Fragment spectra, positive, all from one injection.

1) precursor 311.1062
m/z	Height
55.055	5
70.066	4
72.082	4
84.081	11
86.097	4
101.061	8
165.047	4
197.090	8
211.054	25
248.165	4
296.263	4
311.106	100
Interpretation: Fragments with one fitting formula: 86.097 C5H12N+, 84.081 C5H10N+. Formula: undetermined. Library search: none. RT = 2.1 min

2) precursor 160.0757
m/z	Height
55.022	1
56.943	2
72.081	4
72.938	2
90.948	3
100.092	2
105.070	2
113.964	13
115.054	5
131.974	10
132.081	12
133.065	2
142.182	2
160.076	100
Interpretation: Composition C10H10NO+; not identified further. RT = 1.8 min

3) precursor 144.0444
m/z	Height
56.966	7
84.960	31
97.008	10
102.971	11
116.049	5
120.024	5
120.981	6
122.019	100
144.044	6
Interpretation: Ion formula probably C9H6NO+. A better scan would help confirm this. Some main peaks are unassigned, so the spectrum may be mixed. RT = 1.5 min

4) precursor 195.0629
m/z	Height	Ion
58.063	6
58.066	28
65.937	5
84.960	7
107.049	9	C7H7O+ loss of CH5NaO3
135.044	100	C8H7O2+ loss of H5NaO2
135.081	7
136.047	16
195.063	21	C8H12NaO4+ precursor
Interpretation: Ion formula probably C8H12NaO4+. Another ion of the same compound would help confirm this. RT = 2.1 min

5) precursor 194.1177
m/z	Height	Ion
58.066	17	C3H8N+
107.049	4	C7H7O+ loss of C4H9NO
116.969	3
135.044	59	C8H7O2+ loss of C3H9N
149.096	2	C10H13O+ loss of CH3NO
194.117	100	C11H16NO2+ precursor
Interpretation: Tentatively (4-carboxyphenyl)methyl-trimethylazanium, C[N+](C)(C)Cc1ccc(C(=O)O)cc1 (C11H16NO2, [M]+). RT = 2.2 min.
Structure candidates for C11H16NO2 [M]+, most likely first: (4-carboxyphenyl)methyl-trimethylazanium, C[N+](C)(C)Cc1ccc(C(=O)O)cc1 0.57 | (3-carboxyphenyl)methyl-trimethylazanium, C[N+](C)(C)Cc1cccc(C(=O)O)c1 0.06 | not listed 0.37

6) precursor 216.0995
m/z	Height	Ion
70.066	6	C4H8N+
72.081	7	C4H10N+
84.081	8	C5H10N+
84.960	10
86.097	11	C5H12N+
87.935	5
157.026	100	C8H6NaO2+ loss of C3H9N
181.151	5
216.099	15	C11H15NNaO2+ precursor
Interpretation: C11H15NNaO2+; most likely C11H15NO2 as [M+Na]+. No structure assigned. A better scan would help confirm this. RT = 1.9 min

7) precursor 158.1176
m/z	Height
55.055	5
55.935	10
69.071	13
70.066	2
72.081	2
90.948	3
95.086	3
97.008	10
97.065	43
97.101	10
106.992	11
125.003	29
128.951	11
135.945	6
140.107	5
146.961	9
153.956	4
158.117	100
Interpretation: C8H16NO2+; most likely C8H15NO2 as [M+H]+. No structure assigned. RT = 2.0 min

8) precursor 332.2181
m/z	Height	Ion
72.081	13	C4H10N+
74.061	11	C3H8NO+
86.097	8	C5H12N+
101.071	16	C4H9N2O+
128.107	6	C7H14NO+
129.102	6	C6H13N2O+
173.128	100	C8H17N2O2+
201.123	24	C9H17N2O3+
Interpretation: C15H30N3O5+; most likely C15H29N3O5 as [M+H]+. No structure assigned. Class: Carboxylic acids and derivatives. RT = 2.0 min.
Structure candidates for C15H29N3O5 [M+H]+, most likely first: Thr-Val-Leu, CC(C)CC(NC(=O)C(NC(=O)C(N)C(C)O)C(C)C)C(=O)O 0.21 | Thr-Val-Ile, CCC(C)C(NC(=O)C(NC(=O)C(N)C(C)O)C(C)C)C(=O)O 0.09 | not listed 0.70

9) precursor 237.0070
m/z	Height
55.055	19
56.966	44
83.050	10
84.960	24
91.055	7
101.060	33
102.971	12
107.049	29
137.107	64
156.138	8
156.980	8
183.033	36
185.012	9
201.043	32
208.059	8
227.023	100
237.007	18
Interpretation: Fragments with one fitting formula: 101.060 C5H9O2+. Formula: undetermined. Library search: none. RT = 1.4 min

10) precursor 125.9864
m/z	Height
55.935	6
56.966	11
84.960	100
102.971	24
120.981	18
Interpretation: Probably not a sample metabolite as such: calcium adduct ion, CaC3H4NO2+. RT = 1.7 min

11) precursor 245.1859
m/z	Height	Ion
86.097	100	C5H12N+
107.049	4	C7H7O+
238.038	8
Interpretation: Tentatively Leucylleucine, CC(C)CC(N)C(=O)NC(CC(C)C)C(=O)O or a related isomer (C12H24N2O3, [M+H]+). RT = 1.5 min.
Structure candidates for C12H24N2O3 [M+H]+, most likely first: Leucylleucine, CC(C)CC(N)C(=O)NC(CC(C)C)C(=O)O 0.46 | H-Leu-Ile-OH, CCC(C)C(NC(=O)C(N)CC(C)C)C(=O)O 0.10 | 2-[[(2S)-2-amino-4-methylpentanoyl]amino]hexanoic acid, CCCCC(NC(=O)C(N)CC(C)C)C(=O)O 0.06 | H-Ile-Leu-OH, CCC(C)C(N)C(=O)NC(CC(C)C)C(=O)O 0.04 | not listed 0.34

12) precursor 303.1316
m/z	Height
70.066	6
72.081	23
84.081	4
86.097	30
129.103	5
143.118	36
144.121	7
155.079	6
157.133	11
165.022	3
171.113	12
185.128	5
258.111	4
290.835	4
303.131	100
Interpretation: Precursor loses CH3NO to 258.111. Fragments with one fitting formula: 171.113 C8H15N2O2+, 129.103 C6H13N2O+, 86.097 C5H12N+, 84.081 C5H10N+, 72.081 C4H10N+, 70.066 C4H8N+. Formula: undetermined. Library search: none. RT = 2.1 min

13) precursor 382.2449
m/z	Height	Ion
53.064	5
70.066	5	C4H8N+
84.092	7
86.097	28	C5H12N+
107.042	6
110.071	100	C5H8N3+
116.071	8	C5H10NO2+
120.080	6	C8H10N+
124.908	6
138.066	8	C6H8N3O+
178.133	7
223.154	27
251.151	30	C12H19N4O2+
Interpretation: Tentatively CCC(C)C(NC(=O)C(NC(=O)C(N)Cc1cnc[nH]1)C(C)CC)C(=O)O or a related isomer (C18H31N5O4, [M+H]+). Class: Polypeptides. RT = 2.1 min.
Structure candidates for C18H31N5O4 [M+H]+, most likely first: CC(C)CC(NC(=O)C(CC(C)C)NC(=O)C(N)Cc1cnc[nH]1)C(=O)O 0.16 | CCC(C)C(NC(=O)C(CC(C)C)NC(=O)C(N)Cc1cnc[nH]1)C(=O)O 0.08 | CCC(C)C(NC(=O)C(NC(=O)C(N)Cc1cnc[nH]1)C(C)CC)C(=O)O 0.08 | CCC(C)C(NC(=O)C(N)Cc1cnc[nH]1)C(=O)NC(CC(C)C)C(=O)O 0.06 | not listed 0.62

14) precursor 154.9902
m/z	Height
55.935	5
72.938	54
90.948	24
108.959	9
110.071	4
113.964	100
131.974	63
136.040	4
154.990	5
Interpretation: Reads as inorganic or metal-containing ion. RT = 1.9 min

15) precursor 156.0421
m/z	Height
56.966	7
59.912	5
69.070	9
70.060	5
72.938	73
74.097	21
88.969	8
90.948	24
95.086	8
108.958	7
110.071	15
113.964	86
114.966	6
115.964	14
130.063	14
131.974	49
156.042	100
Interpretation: Formula: undetermined. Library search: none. RT = 1.8 min

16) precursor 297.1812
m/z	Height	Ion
55.055	5	C4H7+
72.081	5	C4H10N+
84.082	6	C5H10N+
85.040	5	C3H5N2O+
86.097	11	C5H12N+
97.076	7	C5H9N2+
197.129	18	C10H17N2O2+
210.901	6
297.182	100	C15H25N2O4+ precursor
Interpretation: Ion formula probably C15H25N2O4+. A better scan would help confirm this. RT = 2.0 min

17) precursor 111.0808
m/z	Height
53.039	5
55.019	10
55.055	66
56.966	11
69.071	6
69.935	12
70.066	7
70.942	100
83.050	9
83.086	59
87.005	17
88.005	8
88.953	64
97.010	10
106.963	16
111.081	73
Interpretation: Composition C7H11O+; not identified further. RT = 1.7 min

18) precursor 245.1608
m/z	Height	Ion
85.040	100	C3H5N2O+
86.097	15	C5H12N+
105.897	7
124.112	7	C8H14N+
132.148	7
142.123	15	C8H16NO+
144.071	7
185.128	34	C9H17N2O2+ loss of CH4N2O
186.112	7	C9H16NO3+ loss of CH5N3
Interpretation: Ion formula probably C10H21N4O3+. RT = 1.8 min

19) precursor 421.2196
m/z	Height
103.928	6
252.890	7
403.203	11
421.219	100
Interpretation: Composition C21H34NaO7+; not identified further. A better scan would help confirm this. RT = 1.8 min

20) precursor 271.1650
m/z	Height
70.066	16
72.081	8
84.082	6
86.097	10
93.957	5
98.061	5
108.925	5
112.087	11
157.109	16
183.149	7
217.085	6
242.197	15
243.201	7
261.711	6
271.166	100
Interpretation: Ion formula probably C13H23N2O4+. A better scan would help confirm this. RT = 2.1 min

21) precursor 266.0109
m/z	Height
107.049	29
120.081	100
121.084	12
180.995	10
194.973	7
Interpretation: Fragments with one fitting formula: 107.049 C7H7O+. Formula: undetermined. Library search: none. RT = 1.4 min

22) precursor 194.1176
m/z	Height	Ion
58.066	19	C3H8N+
135.044	63	C8H7O2+ loss of C3H9N
136.047	3
194.117	100	C11H16NO2+ precursor
Interpretation: Tentatively (4-carboxyphenyl)methyl-trimethylazanium, C[N+](C)(C)Cc1ccc(C(=O)O)cc1 (C11H16NO2, [M]+). RT = 1.7 min.
Structure candidates for C11H16NO2 [M]+, most likely first: (4-carboxyphenyl)methyl-trimethylazanium, C[N+](C)(C)Cc1ccc(C(=O)O)cc1 0.57 | (3-carboxyphenyl)methyl-trimethylazanium, C[N+](C)(C)Cc1cccc(C(=O)O)c1 0.06 | not listed 0.37

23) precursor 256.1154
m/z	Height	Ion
74.097	5	C4H12N+
140.068	100	C5H11NNaO2+
256.115	74	C10H19NNaO5+ precursor
Interpretation: Ion formula probably C10H19NNaO5+. A better scan would help confirm this. RT = 1.6 min

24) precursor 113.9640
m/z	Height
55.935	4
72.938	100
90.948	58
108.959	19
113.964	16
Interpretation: Probably not a sample metabolite as such: iron adduct ion, FeC2H4NO+. RT = 1.7 min

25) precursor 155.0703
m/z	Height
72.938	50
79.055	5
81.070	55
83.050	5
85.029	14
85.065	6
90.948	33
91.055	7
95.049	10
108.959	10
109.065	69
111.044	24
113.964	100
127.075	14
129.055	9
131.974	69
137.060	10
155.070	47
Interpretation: Composition C8H11O3+; not identified further. Some main peaks are unassigned, so the spectrum may be mixed. RT = 2.1 min

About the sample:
Sample origin: Rattus norvegicus
Mass spectrometer: Q Exactive
Extract: methanol-water methanol-water (1:1)
Time: time point 2
Method: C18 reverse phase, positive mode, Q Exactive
Treatment: control diet
Strain: Sprague Dawley
Latitude and longitude as deposited: 42.06 N, 87.67 W
Material: feces
Dataset: ONR Primary - Stool and Plasma
